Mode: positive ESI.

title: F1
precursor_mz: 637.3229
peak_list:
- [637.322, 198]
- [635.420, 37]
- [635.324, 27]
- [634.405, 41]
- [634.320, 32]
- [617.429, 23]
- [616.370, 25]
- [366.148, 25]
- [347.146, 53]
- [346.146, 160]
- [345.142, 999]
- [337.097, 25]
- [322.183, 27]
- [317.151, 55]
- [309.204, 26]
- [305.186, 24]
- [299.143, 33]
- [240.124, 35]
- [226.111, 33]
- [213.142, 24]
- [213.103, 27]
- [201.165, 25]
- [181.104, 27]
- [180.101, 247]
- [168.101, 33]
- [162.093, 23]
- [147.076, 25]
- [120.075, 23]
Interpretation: Best ion formula, uncertain: C34H45N4O8+. tR 273 s.
Peak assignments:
- 180.101 C10H14NO2+
- 345.142 C18H21N2O5+
- 637.322 C34H45N4O8+ (precursor)

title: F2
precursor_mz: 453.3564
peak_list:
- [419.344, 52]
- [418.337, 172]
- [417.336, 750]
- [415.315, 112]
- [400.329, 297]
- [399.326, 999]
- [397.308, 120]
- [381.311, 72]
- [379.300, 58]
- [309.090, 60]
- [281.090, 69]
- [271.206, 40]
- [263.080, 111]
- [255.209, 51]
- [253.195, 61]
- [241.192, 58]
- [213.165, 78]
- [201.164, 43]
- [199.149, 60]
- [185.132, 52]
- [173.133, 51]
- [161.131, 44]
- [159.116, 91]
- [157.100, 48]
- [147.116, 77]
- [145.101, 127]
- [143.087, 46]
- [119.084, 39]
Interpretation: Composition C27H49O5+; not identified further. tR 277 s.

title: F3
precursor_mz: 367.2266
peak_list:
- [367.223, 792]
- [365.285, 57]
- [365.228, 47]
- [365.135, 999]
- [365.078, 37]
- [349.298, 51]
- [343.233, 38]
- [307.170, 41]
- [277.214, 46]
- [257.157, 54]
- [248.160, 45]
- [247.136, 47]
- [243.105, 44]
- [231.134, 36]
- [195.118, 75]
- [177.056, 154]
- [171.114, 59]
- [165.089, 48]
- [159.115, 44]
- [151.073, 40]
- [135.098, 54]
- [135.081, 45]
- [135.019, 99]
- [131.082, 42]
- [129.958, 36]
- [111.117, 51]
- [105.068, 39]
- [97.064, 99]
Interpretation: Best ion formula, uncertain: C24H31O3+. tR 287 s.

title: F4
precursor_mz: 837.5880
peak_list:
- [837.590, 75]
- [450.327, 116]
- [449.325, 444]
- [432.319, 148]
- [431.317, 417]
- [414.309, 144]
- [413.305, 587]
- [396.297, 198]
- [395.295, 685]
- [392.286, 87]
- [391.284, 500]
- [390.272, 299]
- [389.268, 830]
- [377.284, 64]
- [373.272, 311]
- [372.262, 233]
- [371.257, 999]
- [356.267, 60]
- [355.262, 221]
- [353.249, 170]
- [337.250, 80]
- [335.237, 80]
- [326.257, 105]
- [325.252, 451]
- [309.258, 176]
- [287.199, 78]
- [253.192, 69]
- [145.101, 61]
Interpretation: Best ion formula, uncertain: C51H81O9+. tR 301 s.

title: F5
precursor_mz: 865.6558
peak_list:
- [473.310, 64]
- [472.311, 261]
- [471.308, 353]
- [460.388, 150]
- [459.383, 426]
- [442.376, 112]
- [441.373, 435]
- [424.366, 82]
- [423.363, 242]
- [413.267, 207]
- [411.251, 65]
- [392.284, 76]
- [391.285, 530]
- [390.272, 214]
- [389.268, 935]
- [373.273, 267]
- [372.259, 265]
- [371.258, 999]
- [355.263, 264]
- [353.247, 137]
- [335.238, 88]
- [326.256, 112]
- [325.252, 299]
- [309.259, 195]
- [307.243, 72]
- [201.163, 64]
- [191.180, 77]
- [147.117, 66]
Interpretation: Best ion formula, uncertain: C54H89O8+. tR 301 s.

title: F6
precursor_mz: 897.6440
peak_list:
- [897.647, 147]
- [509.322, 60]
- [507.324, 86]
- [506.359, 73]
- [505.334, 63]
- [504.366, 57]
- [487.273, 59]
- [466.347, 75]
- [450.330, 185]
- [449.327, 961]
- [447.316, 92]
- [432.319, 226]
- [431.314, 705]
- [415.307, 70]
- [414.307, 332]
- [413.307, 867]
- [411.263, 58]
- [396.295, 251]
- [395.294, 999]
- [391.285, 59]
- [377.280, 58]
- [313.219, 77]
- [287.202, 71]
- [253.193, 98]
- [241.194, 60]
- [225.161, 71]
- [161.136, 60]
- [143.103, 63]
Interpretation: Best ion formula, uncertain: C54H89O10+. This ion alone may not settle the call. tR 302 s.

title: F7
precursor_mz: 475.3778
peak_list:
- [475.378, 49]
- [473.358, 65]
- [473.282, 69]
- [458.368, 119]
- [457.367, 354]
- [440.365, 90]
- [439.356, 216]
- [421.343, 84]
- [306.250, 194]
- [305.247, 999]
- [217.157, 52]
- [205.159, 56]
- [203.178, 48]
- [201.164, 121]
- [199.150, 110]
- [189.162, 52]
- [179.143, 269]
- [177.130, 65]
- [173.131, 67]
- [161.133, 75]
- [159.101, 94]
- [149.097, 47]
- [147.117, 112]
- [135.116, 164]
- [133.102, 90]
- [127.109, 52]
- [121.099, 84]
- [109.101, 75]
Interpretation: Composition C30H51O4+; not identified further. This ion alone may not settle the call. tR 310 s.

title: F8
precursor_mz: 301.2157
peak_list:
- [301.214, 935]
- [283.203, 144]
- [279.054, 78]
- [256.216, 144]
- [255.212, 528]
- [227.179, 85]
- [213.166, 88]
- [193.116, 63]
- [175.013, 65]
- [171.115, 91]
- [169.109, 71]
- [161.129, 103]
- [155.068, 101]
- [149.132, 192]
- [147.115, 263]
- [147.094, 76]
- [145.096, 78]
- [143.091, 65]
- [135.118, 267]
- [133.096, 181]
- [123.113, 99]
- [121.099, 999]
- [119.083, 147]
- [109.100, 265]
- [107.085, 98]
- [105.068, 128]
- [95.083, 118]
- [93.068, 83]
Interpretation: Composition C20H29O2+; not identified further. tR 311 s.

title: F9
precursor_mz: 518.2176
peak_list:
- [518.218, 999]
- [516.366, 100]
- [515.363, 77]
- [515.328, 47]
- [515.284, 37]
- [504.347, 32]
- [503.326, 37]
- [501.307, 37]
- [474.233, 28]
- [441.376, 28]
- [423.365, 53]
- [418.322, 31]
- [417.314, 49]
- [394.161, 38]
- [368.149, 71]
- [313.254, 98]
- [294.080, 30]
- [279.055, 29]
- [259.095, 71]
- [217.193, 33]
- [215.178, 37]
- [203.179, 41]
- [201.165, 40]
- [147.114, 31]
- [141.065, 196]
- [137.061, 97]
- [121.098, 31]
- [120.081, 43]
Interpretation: By mass alone: 141.065 C6H9N2O2+. tR 312 s.

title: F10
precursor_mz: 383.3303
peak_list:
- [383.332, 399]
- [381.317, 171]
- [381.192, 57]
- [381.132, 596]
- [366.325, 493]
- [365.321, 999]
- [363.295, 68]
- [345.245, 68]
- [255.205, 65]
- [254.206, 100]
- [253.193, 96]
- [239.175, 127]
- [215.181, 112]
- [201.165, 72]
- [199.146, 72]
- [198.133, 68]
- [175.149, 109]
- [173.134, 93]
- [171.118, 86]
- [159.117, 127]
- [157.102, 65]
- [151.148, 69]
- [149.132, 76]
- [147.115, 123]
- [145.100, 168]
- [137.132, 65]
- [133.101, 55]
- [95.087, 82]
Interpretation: Likely formula C27H42O ([M+H]+, ion C27H43O+). tR 322 s.

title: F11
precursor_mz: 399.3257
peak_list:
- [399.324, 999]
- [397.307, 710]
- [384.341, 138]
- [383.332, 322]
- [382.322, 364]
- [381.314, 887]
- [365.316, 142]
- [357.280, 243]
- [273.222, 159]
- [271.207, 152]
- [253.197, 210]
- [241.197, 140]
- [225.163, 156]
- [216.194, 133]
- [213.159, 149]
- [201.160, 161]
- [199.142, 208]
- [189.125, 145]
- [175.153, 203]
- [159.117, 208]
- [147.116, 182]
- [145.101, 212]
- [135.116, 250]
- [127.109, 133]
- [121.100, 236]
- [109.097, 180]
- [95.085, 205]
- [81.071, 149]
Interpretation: Composition C27H43O2+; not identified further. tR 323 s.

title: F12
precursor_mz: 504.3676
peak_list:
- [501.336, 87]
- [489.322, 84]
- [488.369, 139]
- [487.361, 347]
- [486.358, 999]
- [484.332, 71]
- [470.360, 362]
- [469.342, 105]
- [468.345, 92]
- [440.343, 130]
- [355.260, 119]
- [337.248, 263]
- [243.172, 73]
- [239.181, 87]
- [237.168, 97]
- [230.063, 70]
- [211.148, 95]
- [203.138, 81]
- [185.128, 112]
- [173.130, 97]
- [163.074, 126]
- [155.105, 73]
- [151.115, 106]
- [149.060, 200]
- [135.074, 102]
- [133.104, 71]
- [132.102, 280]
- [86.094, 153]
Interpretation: Likely formula C30H49NO5 ([M+H]+, ion C30H50NO5+). tR 330 s.

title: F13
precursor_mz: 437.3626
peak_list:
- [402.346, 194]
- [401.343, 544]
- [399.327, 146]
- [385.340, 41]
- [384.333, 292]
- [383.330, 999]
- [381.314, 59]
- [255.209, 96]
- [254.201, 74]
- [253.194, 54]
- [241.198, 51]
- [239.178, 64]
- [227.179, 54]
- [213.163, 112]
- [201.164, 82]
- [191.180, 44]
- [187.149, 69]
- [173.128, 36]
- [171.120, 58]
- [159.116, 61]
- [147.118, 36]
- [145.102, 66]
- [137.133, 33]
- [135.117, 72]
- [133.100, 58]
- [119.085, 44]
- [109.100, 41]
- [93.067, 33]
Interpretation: [M+H]+ of C27H48O4; a weak lead is 5beta-cholestane-3alpha,7alpha,12alpha,26-tetrol, CC(CO)CCCC(C)C1CCC2C3C(O)CC4CC(O)CCC4(C)C3CC(O)C12C or something close to it. Likely class: Steroids and steroid derivatives. A better scan would help confirm this. tR 330 s.
Peak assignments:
- 109.100 C8H13+
- 119.085 C9H11+
- 133.100 C10H13+
- 135.117 C10H15+
- 159.116 C12H15+
- 213.163 C16H21+
- 227.179 C17H23+
- 239.178 C18H23+
- 383.330 C27H43O+ (3 H2O lost)

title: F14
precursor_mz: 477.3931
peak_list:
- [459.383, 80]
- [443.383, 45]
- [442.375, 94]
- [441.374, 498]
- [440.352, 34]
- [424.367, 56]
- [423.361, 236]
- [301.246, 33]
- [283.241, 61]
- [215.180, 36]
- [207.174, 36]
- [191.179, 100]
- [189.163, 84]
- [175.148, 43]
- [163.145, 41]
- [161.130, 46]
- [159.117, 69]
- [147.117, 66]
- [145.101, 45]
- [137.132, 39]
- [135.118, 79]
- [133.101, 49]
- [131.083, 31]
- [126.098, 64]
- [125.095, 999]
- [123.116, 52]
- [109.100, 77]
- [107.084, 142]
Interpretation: [M+H]+ of C30H52O4; a weak lead is CC(C)(O)C1CCC(C)(C2CCC3(C)C2C(O)CC2C4(C)CCC(O)C(C)(C)C4CCC23C)O1 or something close to it. tR 333 s.
Peak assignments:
- 109.100 C8H13+
- 123.116 C9H15+
- 125.095 C8H13O+
- 133.101 C10H13+
- 145.101 C11H13+
- 147.117 C11H15+
- 175.148 C13H19+
- 189.163 C14H21+
- 191.179 C14H23+
- 423.361 C30H47O+ (3 H2O lost)

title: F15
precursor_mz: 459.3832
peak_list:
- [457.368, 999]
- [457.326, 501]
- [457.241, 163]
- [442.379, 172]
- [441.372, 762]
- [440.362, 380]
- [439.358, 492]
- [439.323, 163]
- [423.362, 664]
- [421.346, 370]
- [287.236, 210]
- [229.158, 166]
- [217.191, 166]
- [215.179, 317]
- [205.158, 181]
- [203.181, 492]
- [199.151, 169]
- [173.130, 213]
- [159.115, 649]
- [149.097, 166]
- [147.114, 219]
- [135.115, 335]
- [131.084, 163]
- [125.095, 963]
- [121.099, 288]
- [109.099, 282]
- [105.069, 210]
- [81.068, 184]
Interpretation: Composition C30H51O3+; not identified further. tR 334 s.

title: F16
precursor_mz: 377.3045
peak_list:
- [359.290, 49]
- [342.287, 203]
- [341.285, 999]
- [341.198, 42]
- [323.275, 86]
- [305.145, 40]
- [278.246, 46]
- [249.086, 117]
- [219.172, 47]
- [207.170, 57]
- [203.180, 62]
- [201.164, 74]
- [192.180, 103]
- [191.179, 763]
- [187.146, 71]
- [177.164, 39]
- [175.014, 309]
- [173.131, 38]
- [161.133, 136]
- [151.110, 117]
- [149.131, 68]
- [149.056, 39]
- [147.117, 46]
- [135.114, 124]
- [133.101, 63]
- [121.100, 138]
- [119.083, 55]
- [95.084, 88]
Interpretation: Composition C24H41O3+; not identified further. tR 335 s.

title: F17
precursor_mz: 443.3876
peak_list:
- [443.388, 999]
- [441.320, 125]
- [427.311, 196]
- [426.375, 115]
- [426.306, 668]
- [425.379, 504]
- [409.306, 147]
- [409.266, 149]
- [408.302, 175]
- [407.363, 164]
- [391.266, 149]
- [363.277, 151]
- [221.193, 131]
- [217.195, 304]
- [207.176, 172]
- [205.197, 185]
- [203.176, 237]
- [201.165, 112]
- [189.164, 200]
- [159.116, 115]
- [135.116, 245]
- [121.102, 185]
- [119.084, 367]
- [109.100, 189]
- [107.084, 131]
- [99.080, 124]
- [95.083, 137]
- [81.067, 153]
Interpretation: Composition C30H51O2+; not identified further. tR 337 s.

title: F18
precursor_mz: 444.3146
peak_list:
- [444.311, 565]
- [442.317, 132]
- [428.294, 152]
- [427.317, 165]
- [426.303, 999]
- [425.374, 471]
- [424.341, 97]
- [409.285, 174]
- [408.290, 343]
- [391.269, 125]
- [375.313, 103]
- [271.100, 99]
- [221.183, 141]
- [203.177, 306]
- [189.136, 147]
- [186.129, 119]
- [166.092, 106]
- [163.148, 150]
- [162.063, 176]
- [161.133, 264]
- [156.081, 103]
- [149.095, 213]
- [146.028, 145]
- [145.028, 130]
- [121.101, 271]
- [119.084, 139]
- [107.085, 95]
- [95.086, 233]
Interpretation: Neutral losses: H2O to 426.303. By mass alone: 149.095 C10H13O+, 107.085 C8H11+. tR 338 s.

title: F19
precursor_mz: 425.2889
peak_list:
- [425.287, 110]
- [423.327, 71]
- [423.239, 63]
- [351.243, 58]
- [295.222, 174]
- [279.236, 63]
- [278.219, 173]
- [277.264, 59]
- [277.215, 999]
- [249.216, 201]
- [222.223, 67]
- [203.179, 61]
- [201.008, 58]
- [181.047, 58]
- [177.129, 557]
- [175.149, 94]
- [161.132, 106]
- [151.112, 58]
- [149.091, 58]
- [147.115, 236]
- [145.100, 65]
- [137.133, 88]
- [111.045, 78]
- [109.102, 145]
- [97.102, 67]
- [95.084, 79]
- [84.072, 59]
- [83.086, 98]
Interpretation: Best ion formula, uncertain: C24H41O6+. tR 344 s.
Chance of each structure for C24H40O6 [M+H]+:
- muqubilone, CC(=O)CCCC(C)(C)C(=O)CCC(C)=CCCC1(C)CCC(C(C)C(=O)O)OO1 0.21
- none of these 0.79
Peak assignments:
- 83.086 C6H11+
- 95.084 C7H11+
- 137.133 C10H17+
- 145.100 C11H13+
- 147.115 C11H15+
- 151.112 C10H15O+
- 161.132 C12H17+
- 203.179 C15H23+
- 277.215 C18H29O2+
- 425.287 C24H41O6+ (precursor)

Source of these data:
Source: Homo sapiens
Acquired on: maXis
Study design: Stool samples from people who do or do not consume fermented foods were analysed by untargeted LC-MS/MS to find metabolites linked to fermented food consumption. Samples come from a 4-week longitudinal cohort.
Run details: material: feces
Study: Danone fermentation study
